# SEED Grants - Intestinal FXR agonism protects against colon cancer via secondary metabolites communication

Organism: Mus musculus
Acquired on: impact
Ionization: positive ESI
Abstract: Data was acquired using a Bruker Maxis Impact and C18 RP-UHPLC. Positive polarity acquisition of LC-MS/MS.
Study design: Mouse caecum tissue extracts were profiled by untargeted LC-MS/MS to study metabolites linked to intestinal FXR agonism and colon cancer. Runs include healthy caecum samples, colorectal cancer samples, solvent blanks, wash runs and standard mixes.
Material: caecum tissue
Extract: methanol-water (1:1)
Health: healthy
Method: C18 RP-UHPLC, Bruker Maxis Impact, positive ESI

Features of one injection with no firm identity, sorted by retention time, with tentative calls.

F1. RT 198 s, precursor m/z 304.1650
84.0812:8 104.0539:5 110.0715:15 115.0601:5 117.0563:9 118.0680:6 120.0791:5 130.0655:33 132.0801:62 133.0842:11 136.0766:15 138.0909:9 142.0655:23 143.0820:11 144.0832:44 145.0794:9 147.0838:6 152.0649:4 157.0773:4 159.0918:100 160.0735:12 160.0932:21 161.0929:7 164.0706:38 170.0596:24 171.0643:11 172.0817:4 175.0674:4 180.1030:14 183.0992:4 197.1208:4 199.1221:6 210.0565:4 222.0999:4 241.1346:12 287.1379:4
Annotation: [M+H]+ of C16H21N3O3; a weak lead is tryptophylvaline, CC(C)C(NC(=O)C(N)Cc1c[nH]c2ccccc12)C(=O)O or something close to it. Likely class: Carboxylic acids and derivatives. Confidence 0.52.
Peak formulas, by exact mass: m/z 241.1346 C15H17N2O+ loss of CH5NO2; m/z 199.1221 C13H15N2+ loss of C3H7NO3; m/z 180.1030 C10H14NO2+ loss of C6H8N2O; m/z 170.0596 C11H8NO+ loss of C5H14N2O2; m/z 164.0706 C9H10NO2+ loss of C7H12N2O; m/z 161.0929 C6H13N2O3+ loss of C10H9N; m/z 159.0918 C10H11N2+ loss of C6H11NO3; m/z 143.0820 C6H11N2O2+ loss of C10H11NO; m/z 142.0655 C10H8N+ loss of C6H14N2O3; m/z 138.0909 C8H12NO+ loss of C8H10N2O2; m/z 136.0766 C8H10NO+ loss of C8H12N2O2; m/z 132.0801 C9H10N+ loss of C7H12N2O3; m/z 130.0655 C9H8N+ loss of C7H14N2O3; m/z 120.0791 C8H10N+ loss of C8H12N2O3; m/z 110.0715 C5H8N3+ loss of C11H14O3; m/z 84.0812 C5H10N+
Structure candidates for C16H21N3O3 [M+H]+, most likely first: tryptophylvaline, CC(C)C(NC(=O)C(N)Cc1c[nH]c2ccccc12)C(=O)O (0.38); none of these (0.62)

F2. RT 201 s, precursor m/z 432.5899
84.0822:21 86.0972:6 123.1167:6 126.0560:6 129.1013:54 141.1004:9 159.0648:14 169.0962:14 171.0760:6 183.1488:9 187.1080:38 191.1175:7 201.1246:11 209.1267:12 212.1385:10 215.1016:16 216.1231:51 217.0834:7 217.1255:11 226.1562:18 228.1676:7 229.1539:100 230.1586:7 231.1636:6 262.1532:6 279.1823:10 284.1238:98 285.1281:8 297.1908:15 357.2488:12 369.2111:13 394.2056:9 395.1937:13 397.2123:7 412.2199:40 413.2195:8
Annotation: By mass alone: 126.0560 C6H8NO2+, 123.1167 C9H15+, 86.0972 C5H12N+.

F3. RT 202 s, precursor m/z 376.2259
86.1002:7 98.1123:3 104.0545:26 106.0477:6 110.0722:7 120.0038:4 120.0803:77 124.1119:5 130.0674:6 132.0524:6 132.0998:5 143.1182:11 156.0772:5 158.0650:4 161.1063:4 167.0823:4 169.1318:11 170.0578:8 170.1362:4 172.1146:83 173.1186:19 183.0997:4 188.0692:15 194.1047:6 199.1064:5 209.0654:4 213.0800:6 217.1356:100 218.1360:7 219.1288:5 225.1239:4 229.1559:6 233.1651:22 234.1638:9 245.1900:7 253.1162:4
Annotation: Likely formula C17H33N3O4S ([M+H]+, ion C17H34N3O4S+). A better scan would help confirm this. Confidence 0.72.
Peak formulas, by exact mass: m/z 234.1638 C10H24N3OS+ loss of C7H10O3; m/z 233.1651 C14H21N2O+ loss of C3H13NO3S; m/z 217.1356 C10H21N2OS+ loss of C7H13NO3; m/z 199.1064 C9H15N2O3+ loss of C8H19NOS; m/z 188.0692 C11H10NO2+ loss of C6H24N2O2S; m/z 172.1146 C9H18NS+; m/z 170.0578 C3H12N3O3S+; m/z 169.1318 C9H17N2O+; m/z 167.0823 C8H11N2O2+; m/z 156.0772 C6H10N3O2+; m/z 143.1182 C7H15N2O+; m/z 130.0674 C6H12NS+; m/z 124.1119 C8H14N+; m/z 120.0803 C8H10N+
Structure candidates for C17H33N3O4S [M+H]+, most likely first: Met-Leu-Leu, CSCCC(N)C(=O)NC(CC(C)C)C(=O)NC(CC(C)C)C(=O)O (0.11); Met-Ile-Ile, CCC(C)C(NC(=O)C(NC(=O)C(N)CCSC)C(C)CC)C(=O)O (0.09); Met-Ile-Leu, CCC(C)C(NC(=O)C(N)CCSC)C(=O)NC(CC(C)C)C(=O)O (0.07); Leu-Met-Leu, CSCCC(NC(=O)C(N)CC(C)C)C(=O)NC(CC(C)C)C(=O)O (0.04); Met-Leu-Ile, CCC(C)C(NC(=O)C(CC(C)C)NC(=O)C(N)CCSC)C(=O)O (0.03); none of these (0.66)

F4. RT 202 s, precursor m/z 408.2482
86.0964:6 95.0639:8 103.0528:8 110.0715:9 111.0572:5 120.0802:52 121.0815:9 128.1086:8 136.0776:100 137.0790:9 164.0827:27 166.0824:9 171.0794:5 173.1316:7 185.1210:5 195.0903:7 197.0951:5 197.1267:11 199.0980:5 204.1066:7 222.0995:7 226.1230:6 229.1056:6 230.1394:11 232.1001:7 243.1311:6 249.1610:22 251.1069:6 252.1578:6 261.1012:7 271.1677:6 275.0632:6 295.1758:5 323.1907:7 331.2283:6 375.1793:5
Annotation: Likely formula C21H33N3O5 ([M+H]+, ion C21H34N3O5+). Confidence 0.79.
Peak formulas, by exact mass: m/z 271.1677 C18H23O2+ loss of C3H11N3O3; m/z 252.1578 C14H22NO3+ loss of C7H12N2O2; m/z 243.1311 C11H19N2O4+ loss of C10H15NO; m/z 230.1394 C11H20NO4+ loss of C10H14N2O; m/z 229.1056 C11H17O5+ loss of C10H17N3; m/z 197.1267 C10H17N2O2+; m/z 197.0951 C14H13O+; m/z 195.0903 C13H11N2+; m/z 173.1316 C13H17+; m/z 171.0794 C12H11O+; m/z 166.0824 C4H12N3O4+; m/z 120.0802 C8H10N+; m/z 110.0715 C5H8N3+; m/z 103.0528 C8H7+; m/z 86.0964 C5H12N+
Structure candidates for C21H33N3O5 [M+H]+, most likely first: Tyr-Leu-Leu, CC(C)CC(NC(=O)C(CC(C)C)NC(=O)C(N)Cc1ccc(O)cc1)C(=O)O (0.30); Neurotensin 11-13, CCC(C)C(NC(=O)C(N)Cc1ccc(O)cc1)C(=O)NC(CC(C)C)C(=O)O (0.07); Leu-Tyr-Leu, CC(C)CC(N)C(=O)NC(Cc1ccc(O)cc1)C(=O)NC(CC(C)C)C(=O)O (0.06); CC(C)CC(NC(=O)C(NC(=O)C(N)Cc1ccc(O)cc1)C(C)(C)C)C(=O)O (0.04); none of these (0.53)

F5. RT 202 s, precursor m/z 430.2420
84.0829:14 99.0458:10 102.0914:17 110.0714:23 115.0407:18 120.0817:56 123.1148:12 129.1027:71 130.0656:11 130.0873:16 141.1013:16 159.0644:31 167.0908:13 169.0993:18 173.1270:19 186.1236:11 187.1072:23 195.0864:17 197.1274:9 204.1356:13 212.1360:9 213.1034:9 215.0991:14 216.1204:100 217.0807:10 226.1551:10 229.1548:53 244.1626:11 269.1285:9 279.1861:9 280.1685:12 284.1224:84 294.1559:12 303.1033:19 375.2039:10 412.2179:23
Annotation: Tentatively COC(=O)CCC(=O)OCCN1C(C)(C)CC(OC(=O)CCC(=O)OC)CC1(C)C (C21H35NO8, [M+H]+). Likely class: Carboxylic acids and derivatives. A better scan would help confirm this. Confidence 0.62.
Peak formulas, by exact mass: m/z 294.1559 C12H24NO7+ loss of C9H12O; m/z 280.1685 C19H22NO+ loss of C2H14O7; m/z 216.1204 C10H18NO4+; m/z 195.0864 C7H15O6+; m/z 169.0993 C13H13+; m/z 167.0908 C6H15O5+; m/z 159.0644 C7H11O4+; m/z 130.0873 C6H12NO2+; m/z 130.0656 C9H8N+; m/z 120.0817 C8H10N+; m/z 102.0914 C5H12NO+
Structure candidates for C21H35NO8 [M+H]+, most likely first: COC(=O)CCC(=O)OCCN1C(C)(C)CC(OC(=O)CCC(=O)OC)CC1(C)C (0.62); none of these (0.38)

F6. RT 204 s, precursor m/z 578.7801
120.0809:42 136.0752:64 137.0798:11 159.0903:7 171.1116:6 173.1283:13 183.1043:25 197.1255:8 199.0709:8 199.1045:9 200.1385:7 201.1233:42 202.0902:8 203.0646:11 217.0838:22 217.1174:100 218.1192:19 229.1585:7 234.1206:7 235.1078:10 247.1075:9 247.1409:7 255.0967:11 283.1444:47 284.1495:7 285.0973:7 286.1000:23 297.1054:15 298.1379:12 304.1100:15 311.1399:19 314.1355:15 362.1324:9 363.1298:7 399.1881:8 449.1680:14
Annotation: By mass alone: 120.0809 C8H10N+.

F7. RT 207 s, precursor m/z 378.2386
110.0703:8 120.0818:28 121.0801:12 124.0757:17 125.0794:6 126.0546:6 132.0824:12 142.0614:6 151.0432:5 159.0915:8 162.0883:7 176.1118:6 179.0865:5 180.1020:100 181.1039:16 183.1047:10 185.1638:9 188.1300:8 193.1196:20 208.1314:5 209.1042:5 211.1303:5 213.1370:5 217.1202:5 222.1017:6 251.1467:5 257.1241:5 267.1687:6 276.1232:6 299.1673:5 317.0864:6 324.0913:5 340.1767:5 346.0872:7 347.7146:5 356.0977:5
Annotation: Likely formula C20H31N3O4 ([M+H]+, ion C20H32N3O4+). A better scan would help confirm this. Confidence 0.75.
Peak formulas, by exact mass: m/z 276.1232 C15H18NO4+ loss of C5H14N2; m/z 267.1687 C14H23N2O3+ loss of C6H9NO; m/z 213.1370 C14H17N2+ loss of C6H15NO4; m/z 208.1314 C12H18NO2+ loss of C8H14N2O2; m/z 185.1638 C10H21N2O+ loss of C10H11NO3; m/z 180.1020 C10H14NO2+ loss of C10H18N2O2; m/z 179.0865 C14H11+ loss of C6H21N3O4; m/z 159.0915 C10H11N2+; m/z 142.0614 C5H8N3O2+; m/z 126.0546 C6H8NO2+; m/z 124.0757 C7H10NO+; m/z 120.0818 C8H10N+; m/z 110.0703 C5H8N3+
Structure candidates for C20H31N3O4 [M+H]+, most likely first: Phe-Val-Ile, CCC(C)C(NC(=O)C(NC(=O)C(N)Cc1ccccc1)C(C)C)C(=O)O (0.19); Phe-Ile-Val, CCC(C)C(NC(=O)C(N)Cc1ccccc1)C(=O)NC(C(=O)O)C(C)C (0.05); Phe-Val-Leu, CC(C)CC(NC(=O)C(NC(=O)C(N)Cc1ccccc1)C(C)C)C(=O)O (0.04); Val-Phe-Ile, CCC(C)C(NC(=O)C(Cc1ccccc1)NC(=O)C(N)C(C)C)C(=O)O (0.04); none of these (0.68)

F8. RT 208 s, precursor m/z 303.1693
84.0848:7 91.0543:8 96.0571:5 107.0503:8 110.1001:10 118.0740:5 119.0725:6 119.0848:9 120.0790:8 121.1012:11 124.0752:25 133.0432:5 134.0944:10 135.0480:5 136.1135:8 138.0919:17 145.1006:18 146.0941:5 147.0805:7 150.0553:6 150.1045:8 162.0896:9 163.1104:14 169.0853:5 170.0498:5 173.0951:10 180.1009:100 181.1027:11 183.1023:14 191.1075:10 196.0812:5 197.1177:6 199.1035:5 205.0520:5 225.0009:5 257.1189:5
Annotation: Likely formula C17H22N2O3 ([M+H]+, ion C17H23N2O3+). A better scan would help confirm this. Confidence 0.83.
Peak formulas, by exact mass: m/z 257.1189 C16H17O3+ loss of CH6N2; m/z 197.1177 C11H17O3+ loss of C6H6N2; m/z 191.1075 C12H15O2+ loss of C5H8N2O; m/z 183.1023 C10H15O3+ loss of C7H8N2; m/z 180.1009 C10H14NO2+ loss of C7H9NO; m/z 173.0951 C12H13O+ loss of C5H10N2O2; m/z 169.0853 C9H13O3+ loss of C8H10N2; m/z 163.1104 C11H15O+ loss of C6H8N2O2; m/z 162.0896 C10H12NO+ loss of C7H11NO2; m/z 150.0553 C8H8NO2+ loss of C9H15NO; m/z 147.0805 C10H11O+ loss of C7H12N2O2; m/z 145.1006 C11H13+ loss of C6H10N2O3; m/z 138.0919 C8H12NO+ loss of C9H11NO2; m/z 134.0944 C9H12N+ loss of C8H11NO3; m/z 124.0752 C7H10NO+ loss of C10H13NO2; m/z 121.1012 C9H13+ loss of C8H10N2O3; m/z 120.0790 C8H10N+ loss of C9H13NO3; m/z 119.0848 C9H11+ loss of C8H12N2O3; m/z 107.0503 C7H7O+ loss of C10H16N2O2; m/z 91.0543 C7H7+

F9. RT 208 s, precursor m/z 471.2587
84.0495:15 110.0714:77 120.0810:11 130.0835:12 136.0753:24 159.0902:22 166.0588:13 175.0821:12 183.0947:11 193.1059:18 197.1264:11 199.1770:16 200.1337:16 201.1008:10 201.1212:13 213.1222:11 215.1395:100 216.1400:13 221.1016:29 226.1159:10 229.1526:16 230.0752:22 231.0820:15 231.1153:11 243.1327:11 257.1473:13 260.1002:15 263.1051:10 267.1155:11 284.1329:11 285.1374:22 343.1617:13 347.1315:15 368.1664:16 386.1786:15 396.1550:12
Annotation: Tentative composition C20H35N6O7+. This spectrum alone may not be enough to confirm it. Confidence 0.53.
Peak formulas, by exact mass: m/z 347.1315 C11H19N6O7+ loss of C9H16; m/z 285.1374 C8H21N4O7+ loss of C12H14N2; m/z 284.1329 C11H18N5O4+ loss of C9H17NO3; m/z 267.1155 C9H19N2O7+; m/z 215.1395 C10H19N2O3+; m/z 213.1222 C10H17N2O3+; m/z 201.1008 C12H13N2O+; m/z 175.0821 C5H11N4O3+; m/z 159.0902 C10H11N2+; m/z 136.0753 C8H10NO+; m/z 120.0810 C8H10N+; m/z 110.0714 C5H8N3+

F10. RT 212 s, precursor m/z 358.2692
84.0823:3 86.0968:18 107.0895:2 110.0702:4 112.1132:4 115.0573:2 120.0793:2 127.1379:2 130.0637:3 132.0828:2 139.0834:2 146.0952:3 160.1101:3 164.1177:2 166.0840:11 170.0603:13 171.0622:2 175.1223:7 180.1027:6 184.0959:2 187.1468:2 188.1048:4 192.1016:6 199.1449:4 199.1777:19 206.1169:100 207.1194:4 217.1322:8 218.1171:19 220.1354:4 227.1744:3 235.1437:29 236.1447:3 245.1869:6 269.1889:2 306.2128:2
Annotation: Tentative composition C18H36N3O4+. Much of the strong signal is not assigned to this ion.

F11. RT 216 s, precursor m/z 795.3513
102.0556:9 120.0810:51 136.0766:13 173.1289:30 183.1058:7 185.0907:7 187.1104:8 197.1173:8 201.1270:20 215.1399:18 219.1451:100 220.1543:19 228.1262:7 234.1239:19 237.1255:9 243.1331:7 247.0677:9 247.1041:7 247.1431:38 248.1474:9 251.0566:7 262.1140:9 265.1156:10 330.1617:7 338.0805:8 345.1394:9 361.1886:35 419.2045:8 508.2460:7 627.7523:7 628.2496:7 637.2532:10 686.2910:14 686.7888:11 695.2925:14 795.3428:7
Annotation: By mass alone: 120.0810 C8H10N+, 102.0556 C4H8NO2+.

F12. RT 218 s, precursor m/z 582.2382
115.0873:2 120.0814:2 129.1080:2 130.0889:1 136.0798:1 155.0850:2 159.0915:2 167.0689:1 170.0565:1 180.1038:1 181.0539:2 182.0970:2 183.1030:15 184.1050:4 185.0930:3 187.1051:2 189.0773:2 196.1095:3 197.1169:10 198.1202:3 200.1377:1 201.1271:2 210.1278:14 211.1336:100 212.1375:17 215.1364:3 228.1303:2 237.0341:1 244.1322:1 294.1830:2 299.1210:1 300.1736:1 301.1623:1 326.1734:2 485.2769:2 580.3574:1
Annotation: Tentative composition C27H37N5NaO6S+. Another ion of the same compound would help confirm this. Confidence 0.50.
Peak formulas, by exact mass: m/z 211.1336 C12H19O3+; m/z 197.1169 C11H17O3+

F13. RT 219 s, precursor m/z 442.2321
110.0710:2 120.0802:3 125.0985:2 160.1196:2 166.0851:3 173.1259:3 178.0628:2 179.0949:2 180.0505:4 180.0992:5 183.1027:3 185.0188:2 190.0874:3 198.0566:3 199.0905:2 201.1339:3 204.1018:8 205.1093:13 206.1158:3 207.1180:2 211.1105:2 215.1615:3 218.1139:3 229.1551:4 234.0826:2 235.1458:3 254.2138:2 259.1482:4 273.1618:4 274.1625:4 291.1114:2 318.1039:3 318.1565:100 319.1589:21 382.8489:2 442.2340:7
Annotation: Tentative composition C24H32N3O5+. A better scan would help confirm this. Confidence 0.74.
Peak formulas, by exact mass: m/z 442.2340 C24H32N3O5+ precursor; m/z 274.1625 C13H24NO5+ loss of C11H8N2; m/z 259.1482 C20H19+ loss of C4H13N3O5; m/z 204.1018 C12H14NO2+

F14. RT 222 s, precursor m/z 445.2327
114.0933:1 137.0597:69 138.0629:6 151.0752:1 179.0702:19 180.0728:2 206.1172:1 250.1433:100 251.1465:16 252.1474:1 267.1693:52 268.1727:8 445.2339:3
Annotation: Tentatively JBIR-94, COc1cc(CCC(=O)NCCCCNC(=O)CCc2ccc(O)c(OC)c2)ccc1O (C24H32N2O6, [M+H]+). Likely class: Phenols. Confidence 0.67.
Peak formulas, by exact mass: m/z 445.2339 C24H33N2O6+ precursor; m/z 267.1693 C14H23N2O3+ loss of C10H10O3; m/z 250.1433 C14H20NO3+ loss of C10H13NO3; m/z 179.0702 C10H11O3+; m/z 137.0597 C8H9O2+
Structure candidates for C24H32N2O6 [M+H]+, most likely first: JBIR-94, COc1cc(CCC(=O)NCCCCNC(=O)CCc2ccc(O)c(OC)c2)ccc1O (0.67); none of these (0.33)

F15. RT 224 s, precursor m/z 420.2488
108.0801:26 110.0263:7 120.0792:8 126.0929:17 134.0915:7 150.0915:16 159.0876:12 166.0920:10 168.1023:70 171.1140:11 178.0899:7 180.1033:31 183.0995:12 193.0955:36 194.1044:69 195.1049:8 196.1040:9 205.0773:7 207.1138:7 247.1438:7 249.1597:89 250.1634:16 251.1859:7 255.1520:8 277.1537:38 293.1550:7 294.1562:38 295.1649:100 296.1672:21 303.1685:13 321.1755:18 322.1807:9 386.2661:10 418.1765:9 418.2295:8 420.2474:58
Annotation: Tentative composition C22H34N3O5+. Confidence 0.75.
Peak formulas, by exact mass: m/z 420.2474 C22H34N3O5+ precursor; m/z 322.1807 C21H24NO2+ loss of CH10N2O3; m/z 303.1685 C17H23N2O3+ loss of C5H11NO2; m/z 295.1649 C15H23N2O4+ loss of C7H11NO; m/z 293.1550 C20H21O2+ loss of C2H13N3O3; m/z 277.1537 C15H21N2O3+ loss of C7H13NO2; m/z 251.1859 C12H27O5+ loss of C10H7N3; m/z 249.1597 C14H21N2O2+ loss of C8H13NO3; m/z 247.1438 C14H19N2O2+ loss of C8H15NO3; m/z 207.1138 C11H15N2O2+; m/z 205.0773 C14H9N2+; m/z 193.0955 C10H13N2O2+; m/z 171.1140 C8H15N2O2+; m/z 168.1023 C9H14NO2+; m/z 150.0915 C9H12NO+; m/z 134.0915 C4H12N3O2+; m/z 120.0792 C8H10N+; m/z 108.0801 C7H10N+

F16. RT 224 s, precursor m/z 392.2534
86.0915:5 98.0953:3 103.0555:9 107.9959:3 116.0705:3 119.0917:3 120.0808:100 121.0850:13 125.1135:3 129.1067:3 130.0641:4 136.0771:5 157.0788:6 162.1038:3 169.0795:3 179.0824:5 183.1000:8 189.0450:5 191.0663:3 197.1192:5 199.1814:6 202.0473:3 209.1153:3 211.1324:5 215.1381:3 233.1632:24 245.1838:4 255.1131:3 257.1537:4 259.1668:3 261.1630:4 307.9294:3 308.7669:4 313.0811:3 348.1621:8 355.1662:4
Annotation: [M+H]+ of C21H33N3O4; a weak lead is Phe-Leu-Ile, CCC(C)C(NC(=O)C(CC(C)C)NC(=O)C(N)Cc1ccccc1)C(=O)O or something close to it. Confidence 0.51.
Peak formulas, by exact mass: m/z 245.1838 C12H25N2O3+ loss of C9H9NO; m/z 233.1632 C14H21N2O+ loss of C7H13NO3; m/z 211.1324 C12H19O3+ loss of C9H15N3O; m/z 199.1814 C11H23N2O+ loss of C10H11NO3; m/z 183.1000 C10H15O3+; m/z 179.0824 C9H11N2O2+; m/z 120.0808 C8H10N+; m/z 103.0555 C8H7+
Structure candidates for C21H33N3O4 [M+H]+, most likely first: Phe-Ile-Ile, CCC(C)C(NC(=O)C(NC(=O)C(N)Cc1ccccc1)C(C)CC)C(=O)O (0.10); Phe-Leu-Ile, CCC(C)C(NC(=O)C(CC(C)C)NC(=O)C(N)Cc1ccccc1)C(=O)O (0.09); none of these (0.81)
